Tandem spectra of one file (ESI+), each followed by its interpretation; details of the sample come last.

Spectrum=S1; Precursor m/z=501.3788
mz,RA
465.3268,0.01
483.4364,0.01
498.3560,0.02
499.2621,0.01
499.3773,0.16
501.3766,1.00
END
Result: Best ion formula, uncertain: C26H54NaO7+. This ion alone may not settle the call. Retention 5.2 min.

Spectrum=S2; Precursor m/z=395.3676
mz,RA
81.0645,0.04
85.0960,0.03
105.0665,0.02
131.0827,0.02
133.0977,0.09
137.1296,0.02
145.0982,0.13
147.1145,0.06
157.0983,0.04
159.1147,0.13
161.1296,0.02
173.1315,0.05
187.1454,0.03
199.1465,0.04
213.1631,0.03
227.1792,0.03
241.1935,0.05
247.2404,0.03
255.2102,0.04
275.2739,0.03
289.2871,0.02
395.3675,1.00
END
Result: Best ion formula, uncertain: C29H47+. Class: Steroids and steroid derivatives. Retention 5.2 min.
Peak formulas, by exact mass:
395.3675 = C29H47+ (precursor)
289.2871 = C21H37+ (C8H10 lost)
275.2739 = C20H35+ (C9H12 lost)
255.2102 = C19H27+ (C10H20 lost)
247.2404 = C18H31+ (C11H16 lost)
241.1935 = C18H25+ (C11H22 lost)
227.1792 = C17H23+ (C12H24 lost)
213.1631 = C16H21+ (C13H26 lost)
199.1465 = C15H19+ (C14H28 lost)
187.1454 = C14H19+
173.1315 = C13H17+
159.1147 = C12H15+
147.1145 = C11H15+
Possible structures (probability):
Ikshusterol, CCC(CCC(C)C1CCC2C3C(O)C=C4CC(O)CCC4(C)C3CCC12C)C(C)C as [M+H-2H2O]+ (0.19)
Stigmast-4-ene-3,6-diol, CCC(CCC(C)C1CCC2C3CC(O)C4=CC(O)CCC4(C)C3CCC12C)C(C)C as [M+H-2H2O]+ (0.04)
CCC(CCC(C)C1CCC2C3C=CC4=CC=CCC4(C)C3CCC12C)C(C)C as [M+H]+ (0.04)
not listed (0.73)

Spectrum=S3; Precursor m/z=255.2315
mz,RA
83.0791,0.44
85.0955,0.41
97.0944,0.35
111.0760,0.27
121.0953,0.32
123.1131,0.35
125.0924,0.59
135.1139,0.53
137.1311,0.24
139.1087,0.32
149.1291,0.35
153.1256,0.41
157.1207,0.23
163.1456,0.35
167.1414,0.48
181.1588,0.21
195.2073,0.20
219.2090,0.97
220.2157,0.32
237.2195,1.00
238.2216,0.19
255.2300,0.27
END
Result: Mass differences fit H2O to 237.2195, 2 H2O to 219.2090. Formula: undetermined. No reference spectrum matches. Retention 5.2 min.

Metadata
Source: Homo sapiens
Acquired on: maXis
Study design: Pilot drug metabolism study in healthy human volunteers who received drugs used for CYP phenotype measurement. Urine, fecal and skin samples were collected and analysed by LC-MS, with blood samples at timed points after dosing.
Material: skin
Clinical group: healthy
Study: DrugMetabolism
